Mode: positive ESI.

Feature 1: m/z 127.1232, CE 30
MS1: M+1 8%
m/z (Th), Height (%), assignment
56.0504, 17, C3H6N+
58.0660, 83, C3H8N+
59.0694, 3, 
69.0706, 1, 
70.0659, 22, C4H8N+
71.0693, 1, 
72.0816, 4, C4H10N+
82.0659, 1, 
84.0816, 2, 
86.0971, 1, 
88.1127, 12, C5H14N+
99.0810, 3, 
110.0968, 2, 
124.1122, 2, 
125.1076, 4, 
127.1231, 100, C7H15N2+ (precursor)
Which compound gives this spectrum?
C7H15N2+; most likely C7H14N2 as [M+H]+. No structure assigned. Estimated probability 0.71. tR 475 s.

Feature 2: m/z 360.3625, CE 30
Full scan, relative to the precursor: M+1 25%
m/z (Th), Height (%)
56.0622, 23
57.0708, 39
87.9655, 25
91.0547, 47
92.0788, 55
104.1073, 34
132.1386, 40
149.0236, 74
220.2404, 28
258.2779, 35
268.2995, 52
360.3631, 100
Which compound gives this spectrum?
Ion formula probably C25H46N+. tR 475 s.

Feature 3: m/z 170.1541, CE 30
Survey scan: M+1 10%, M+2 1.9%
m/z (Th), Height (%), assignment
55.0552, 9, C4H7+
57.0709, 8, C4H9+
69.0706, 5, C5H9+
70.0659, 13, C4H8N+
71.0864, 50, C5H11+
72.0451, 11, C3H6NO+
72.0816, 49, C4H10N+
83.0862, 20, C6H11+
84.0815, 15, C5H10N+
86.0971, 61, C5H12N+
89.0716, 12, 
98.0967, 8, C6H12N+
99.0924, 7, 
100.1126, 52, C6H14N+
110.0968, 20, C7H12N+
111.0921, 50, 
123.1171, 54, C9H15+
124.1203, 7, 
141.1274, 60, C9H17O+
142.1307, 6, 
167.1536, 6, 
170.1539, 100, C10H20NO+ (precursor)
Identity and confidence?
C10H20NO+; most likely C10H19NO as [M+H]+. No structure assigned. Estimated probability 0.84. tR 474 s.

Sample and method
Organism or sample type: Homo sapiens
Mass spectrometer: Thermo Q Exactive Orbitrap
This injection: strain: THP1; genotype: IFITM3 overexpression; material: cultured cells; chromatography: Reversed phase; ACQUITY UPLC HSS T3 (150 x 2.1mm,1.8um); group: THP1 Oe-IFITM3
Data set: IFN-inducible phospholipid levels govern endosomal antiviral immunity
